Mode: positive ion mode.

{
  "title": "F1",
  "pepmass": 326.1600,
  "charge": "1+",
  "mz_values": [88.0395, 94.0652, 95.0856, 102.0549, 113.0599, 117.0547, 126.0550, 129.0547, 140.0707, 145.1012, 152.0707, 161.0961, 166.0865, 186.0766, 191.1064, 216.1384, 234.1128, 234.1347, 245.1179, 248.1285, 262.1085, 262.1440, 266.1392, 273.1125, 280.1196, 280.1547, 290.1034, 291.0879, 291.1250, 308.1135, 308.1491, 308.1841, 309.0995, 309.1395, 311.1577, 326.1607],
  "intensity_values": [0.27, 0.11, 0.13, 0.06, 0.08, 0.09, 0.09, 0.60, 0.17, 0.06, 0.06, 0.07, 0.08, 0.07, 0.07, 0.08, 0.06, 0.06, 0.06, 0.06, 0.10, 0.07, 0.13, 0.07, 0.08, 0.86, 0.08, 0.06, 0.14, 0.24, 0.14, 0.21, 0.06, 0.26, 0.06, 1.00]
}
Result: Neutral losses: H2O to 308.1491, CH2O2 to 280.1547, C2H4O2 to 266.1392. C16H24NO6+; most likely C16H23NO6 as [M+H]+. No structure assigned. Class: Carboxylic acids and derivatives. RT = 3.3 min

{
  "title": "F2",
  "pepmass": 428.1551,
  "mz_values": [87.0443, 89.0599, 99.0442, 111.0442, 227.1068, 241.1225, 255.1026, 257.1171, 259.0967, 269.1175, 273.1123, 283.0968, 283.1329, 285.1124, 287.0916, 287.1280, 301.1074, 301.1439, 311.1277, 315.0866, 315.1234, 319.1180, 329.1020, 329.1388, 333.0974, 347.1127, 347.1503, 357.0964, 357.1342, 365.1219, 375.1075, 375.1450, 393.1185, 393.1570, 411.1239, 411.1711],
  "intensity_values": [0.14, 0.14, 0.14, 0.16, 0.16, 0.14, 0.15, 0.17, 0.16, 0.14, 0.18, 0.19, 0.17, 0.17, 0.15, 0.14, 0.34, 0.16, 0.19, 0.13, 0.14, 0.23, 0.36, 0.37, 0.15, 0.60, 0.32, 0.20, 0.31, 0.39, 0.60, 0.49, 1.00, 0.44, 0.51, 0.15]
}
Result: Neutral losses: H2O + NH3 to 393.1185. C19H26NO10+; most likely C19H22O10 as [M+NH4]+. No structure assigned. RT = 3.4 min

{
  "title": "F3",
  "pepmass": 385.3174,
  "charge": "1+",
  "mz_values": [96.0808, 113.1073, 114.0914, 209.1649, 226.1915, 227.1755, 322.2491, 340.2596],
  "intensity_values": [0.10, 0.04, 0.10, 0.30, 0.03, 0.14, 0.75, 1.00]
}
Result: Neutral losses: C2H7N to 340.2596. By mass alone: 114.0914 C6H12NO+, 96.0808 C6H10N+. Tentative formulas, best first: C20H41N4O3+, score 0.81. If right, neutral C20H40N4O3, [M+H]+. RT = 3.5 min

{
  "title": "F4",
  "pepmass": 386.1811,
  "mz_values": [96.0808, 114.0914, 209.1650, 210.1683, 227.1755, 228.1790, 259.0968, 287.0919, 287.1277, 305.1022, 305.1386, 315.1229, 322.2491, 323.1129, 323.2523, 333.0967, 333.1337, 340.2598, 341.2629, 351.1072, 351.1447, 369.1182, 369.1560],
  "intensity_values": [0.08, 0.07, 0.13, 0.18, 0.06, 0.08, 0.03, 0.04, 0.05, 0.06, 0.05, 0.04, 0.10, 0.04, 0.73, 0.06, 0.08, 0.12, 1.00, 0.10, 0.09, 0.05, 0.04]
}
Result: C18H28NO8+; most likely C18H24O8 as [M+NH4]+. No structure assigned. Some main peaks are unassigned, so the spectrum may be mixed. RT = 3.5 min

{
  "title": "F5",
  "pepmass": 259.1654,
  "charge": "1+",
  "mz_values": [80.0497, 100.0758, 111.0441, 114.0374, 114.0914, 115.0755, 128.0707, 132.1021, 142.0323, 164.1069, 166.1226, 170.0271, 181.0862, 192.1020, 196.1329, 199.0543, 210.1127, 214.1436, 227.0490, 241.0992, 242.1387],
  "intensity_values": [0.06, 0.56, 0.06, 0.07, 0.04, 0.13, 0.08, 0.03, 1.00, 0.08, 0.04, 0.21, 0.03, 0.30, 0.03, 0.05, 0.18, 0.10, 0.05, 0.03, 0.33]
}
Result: Neutral losses: NH3 to 242.1387, CH3NO to 214.1436. C12H23N2O4+; most likely C12H22N2O4 as [M+H]+. No structure assigned. RT = 3.4 min

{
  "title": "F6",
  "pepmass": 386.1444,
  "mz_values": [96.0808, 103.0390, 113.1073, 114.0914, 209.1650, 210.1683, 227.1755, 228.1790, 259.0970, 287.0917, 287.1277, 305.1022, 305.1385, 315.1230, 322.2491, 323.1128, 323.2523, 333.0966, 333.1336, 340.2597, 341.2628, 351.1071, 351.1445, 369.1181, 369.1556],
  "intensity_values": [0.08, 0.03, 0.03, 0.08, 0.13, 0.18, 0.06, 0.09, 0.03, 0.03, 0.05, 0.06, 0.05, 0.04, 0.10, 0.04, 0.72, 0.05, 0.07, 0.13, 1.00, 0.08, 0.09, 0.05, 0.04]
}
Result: C17H24NO9+; most likely C17H20O9 as [M+NH4]+. No structure assigned. Some main peaks are unassigned, so the spectrum may be mixed. RT = 3.6 min

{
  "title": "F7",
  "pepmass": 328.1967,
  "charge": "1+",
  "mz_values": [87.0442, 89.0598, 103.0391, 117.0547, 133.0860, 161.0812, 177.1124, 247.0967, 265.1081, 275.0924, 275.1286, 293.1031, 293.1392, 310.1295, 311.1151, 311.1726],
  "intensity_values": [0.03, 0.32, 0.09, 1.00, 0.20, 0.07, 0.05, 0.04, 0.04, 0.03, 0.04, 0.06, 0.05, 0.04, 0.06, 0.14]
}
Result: [M+NH4]+ of C13H26O8; a weak lead is COC(=O)COCCOCCOCCOCCOCCO or something close to it. RT = 3.5 min.
Structure candidates for C13H26O8 [M+NH4]+, most likely first: COC(=O)COCCOCCOCCOCCOCCO (24%) | something else (76%)

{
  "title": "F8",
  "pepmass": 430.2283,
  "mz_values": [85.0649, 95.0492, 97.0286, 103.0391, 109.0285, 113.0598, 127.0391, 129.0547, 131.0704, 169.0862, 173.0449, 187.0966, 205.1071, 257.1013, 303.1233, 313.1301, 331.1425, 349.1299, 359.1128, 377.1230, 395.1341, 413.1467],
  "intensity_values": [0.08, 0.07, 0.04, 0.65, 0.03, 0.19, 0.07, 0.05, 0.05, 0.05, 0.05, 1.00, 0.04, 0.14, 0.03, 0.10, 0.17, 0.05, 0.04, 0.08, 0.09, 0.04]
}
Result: By mass alone: 127.0391 C6H7O3+, 113.0598 C6H9O2+, 103.0391 C4H7O3+, 95.0492 C6H7O+, 85.0649 C5H9O+. Tentative formulas, best first: C17H36NO11+, score 0.48. RT = 3.5 min

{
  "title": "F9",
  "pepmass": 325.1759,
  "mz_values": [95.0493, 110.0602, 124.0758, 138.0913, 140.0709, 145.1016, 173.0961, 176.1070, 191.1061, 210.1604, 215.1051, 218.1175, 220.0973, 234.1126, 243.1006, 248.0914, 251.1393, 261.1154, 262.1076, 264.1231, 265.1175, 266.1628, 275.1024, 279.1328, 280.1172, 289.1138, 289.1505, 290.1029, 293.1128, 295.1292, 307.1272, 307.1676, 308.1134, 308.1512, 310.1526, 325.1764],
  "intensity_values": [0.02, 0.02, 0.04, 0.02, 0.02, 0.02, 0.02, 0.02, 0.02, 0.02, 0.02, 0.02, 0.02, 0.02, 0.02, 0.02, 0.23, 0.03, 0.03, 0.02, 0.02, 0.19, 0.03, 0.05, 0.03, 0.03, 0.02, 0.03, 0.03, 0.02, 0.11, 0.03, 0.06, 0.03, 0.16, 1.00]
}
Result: Neutral losses: C2H7N to 280.1172. Ion formula probably C16H25N2O5+. RT = 3.4 min

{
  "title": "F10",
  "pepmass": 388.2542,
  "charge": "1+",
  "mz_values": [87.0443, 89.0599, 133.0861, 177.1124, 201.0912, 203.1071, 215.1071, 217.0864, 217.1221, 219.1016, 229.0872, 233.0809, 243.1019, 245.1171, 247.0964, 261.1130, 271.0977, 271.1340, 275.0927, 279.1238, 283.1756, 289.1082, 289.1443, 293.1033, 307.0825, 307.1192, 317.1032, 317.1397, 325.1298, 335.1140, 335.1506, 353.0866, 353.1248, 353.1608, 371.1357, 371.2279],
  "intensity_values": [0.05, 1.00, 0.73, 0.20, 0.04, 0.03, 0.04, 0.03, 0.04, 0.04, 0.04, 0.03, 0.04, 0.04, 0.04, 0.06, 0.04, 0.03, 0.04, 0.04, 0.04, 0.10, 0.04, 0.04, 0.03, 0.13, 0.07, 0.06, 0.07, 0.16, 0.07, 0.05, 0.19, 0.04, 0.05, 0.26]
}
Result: Neutral losses: NH3 to 371.2279. [M+NH4]+ of C16H34O9; best candidate, uncertain: Octaethylene glycol, OCCOCCOCCOCCOCCOCCOCCOCCO. RT = 3.5 min.
Structure candidates for C16H34O9 [M+NH4]+, most likely first: Octaethylene glycol, OCCOCCOCCOCCOCCOCCOCCOCCO (61%) | something else (39%)

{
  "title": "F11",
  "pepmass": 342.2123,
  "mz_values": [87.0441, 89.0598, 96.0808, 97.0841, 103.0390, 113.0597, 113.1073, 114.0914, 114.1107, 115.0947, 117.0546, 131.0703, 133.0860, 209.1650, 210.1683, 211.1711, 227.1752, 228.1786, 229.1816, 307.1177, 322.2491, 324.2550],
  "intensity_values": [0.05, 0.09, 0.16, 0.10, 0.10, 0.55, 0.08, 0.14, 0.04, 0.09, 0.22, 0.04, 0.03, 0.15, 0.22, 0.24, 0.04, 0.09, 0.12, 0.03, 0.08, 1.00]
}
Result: Ion formula probably C14H32NO8+. This scan alone may not settle the call. RT = 3.6 min

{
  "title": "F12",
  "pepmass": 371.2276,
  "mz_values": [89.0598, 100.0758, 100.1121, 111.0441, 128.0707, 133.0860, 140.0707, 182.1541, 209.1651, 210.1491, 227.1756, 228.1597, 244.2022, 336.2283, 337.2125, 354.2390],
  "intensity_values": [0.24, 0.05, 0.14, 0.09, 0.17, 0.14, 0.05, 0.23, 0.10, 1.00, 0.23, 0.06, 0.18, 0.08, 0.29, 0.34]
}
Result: Ion formula C16H35O9+; adduct and structure open. Some main peaks are unassigned, so the spectrum may be mixed. RT = 3.2 min

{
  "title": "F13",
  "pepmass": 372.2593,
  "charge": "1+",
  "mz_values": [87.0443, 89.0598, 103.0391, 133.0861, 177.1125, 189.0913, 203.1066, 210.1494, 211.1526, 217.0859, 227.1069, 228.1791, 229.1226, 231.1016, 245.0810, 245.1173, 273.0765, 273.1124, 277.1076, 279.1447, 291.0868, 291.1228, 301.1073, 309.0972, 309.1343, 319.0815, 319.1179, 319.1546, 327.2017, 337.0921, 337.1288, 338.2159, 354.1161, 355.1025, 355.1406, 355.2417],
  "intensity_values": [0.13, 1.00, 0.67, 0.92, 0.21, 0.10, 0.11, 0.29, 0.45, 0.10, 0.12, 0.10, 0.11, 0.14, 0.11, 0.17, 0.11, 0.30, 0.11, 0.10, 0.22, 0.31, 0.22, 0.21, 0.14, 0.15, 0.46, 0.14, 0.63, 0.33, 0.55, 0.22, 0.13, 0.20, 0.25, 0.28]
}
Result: Neutral losses: C2H7N to 327.2017. Ion formula C16H38NO8+; adduct and structure open. This scan alone may not settle the call. Some main peaks are unassigned, so the spectrum may be mixed. RT = 3.2 min

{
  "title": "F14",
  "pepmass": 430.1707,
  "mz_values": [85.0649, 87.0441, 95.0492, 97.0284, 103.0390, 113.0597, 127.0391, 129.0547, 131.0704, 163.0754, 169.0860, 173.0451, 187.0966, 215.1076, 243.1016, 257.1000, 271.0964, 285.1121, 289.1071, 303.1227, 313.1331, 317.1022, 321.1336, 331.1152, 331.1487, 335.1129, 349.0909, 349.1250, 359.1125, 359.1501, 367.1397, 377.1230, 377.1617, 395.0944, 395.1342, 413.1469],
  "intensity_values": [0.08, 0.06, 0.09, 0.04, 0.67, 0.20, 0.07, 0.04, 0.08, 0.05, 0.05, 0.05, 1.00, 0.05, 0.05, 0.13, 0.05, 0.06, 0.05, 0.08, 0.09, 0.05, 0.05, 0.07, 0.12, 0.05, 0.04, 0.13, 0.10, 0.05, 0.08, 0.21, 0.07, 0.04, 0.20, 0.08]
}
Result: Neutral losses: H2O + NH3 to 395.1342. C19H28NO10+; most likely C19H24O10 as [M+NH4]+. No structure assigned. RT = 3.5 min

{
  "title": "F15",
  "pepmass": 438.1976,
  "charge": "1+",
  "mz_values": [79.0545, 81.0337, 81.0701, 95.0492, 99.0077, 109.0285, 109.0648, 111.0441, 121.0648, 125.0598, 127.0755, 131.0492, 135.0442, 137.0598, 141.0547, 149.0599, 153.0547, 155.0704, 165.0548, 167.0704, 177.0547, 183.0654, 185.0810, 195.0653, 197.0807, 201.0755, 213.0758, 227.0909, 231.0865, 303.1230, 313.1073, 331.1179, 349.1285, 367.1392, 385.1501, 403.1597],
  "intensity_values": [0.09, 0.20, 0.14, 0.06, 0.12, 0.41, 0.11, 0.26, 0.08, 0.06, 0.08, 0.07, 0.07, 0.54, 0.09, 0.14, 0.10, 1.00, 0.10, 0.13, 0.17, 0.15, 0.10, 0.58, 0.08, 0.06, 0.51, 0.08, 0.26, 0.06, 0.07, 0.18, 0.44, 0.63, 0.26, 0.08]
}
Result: Ion formula probably C18H32NO11+. RT = 3.2 min

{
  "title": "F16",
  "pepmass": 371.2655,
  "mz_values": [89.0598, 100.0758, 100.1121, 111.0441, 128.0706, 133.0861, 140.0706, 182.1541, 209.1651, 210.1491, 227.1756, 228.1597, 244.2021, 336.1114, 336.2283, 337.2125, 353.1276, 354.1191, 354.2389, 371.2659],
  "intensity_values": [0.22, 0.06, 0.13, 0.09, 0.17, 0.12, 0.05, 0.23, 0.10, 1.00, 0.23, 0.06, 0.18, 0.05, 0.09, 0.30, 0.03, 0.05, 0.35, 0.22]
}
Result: Neutral losses: NH3 to 354.2389. Likely N'-[6-[(6-amino-6-oxohexanoyl)amino]hexyl]hexanediamide, NC(=O)CCCCC(=O)NCCCCCCNC(=O)CCCCC(N)=O (C18H34N4O4, [M+H]+). RT = 3.2 min.
Structure candidates for C18H34N4O4 [M+H]+, most likely first: N'-[6-[(6-amino-6-oxohexanoyl)amino]hexyl]hexanediamide, NC(=O)CCCCC(=O)NCCCCCCNC(=O)CCCCC(N)=O (75%) | something else (25%)

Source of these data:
Source given for the study: Ocean Environmental Samples
Instrument: Q Exactive
Method: Q Exactive
Data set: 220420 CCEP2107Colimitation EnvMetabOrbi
Keywords: Ocean
Accession: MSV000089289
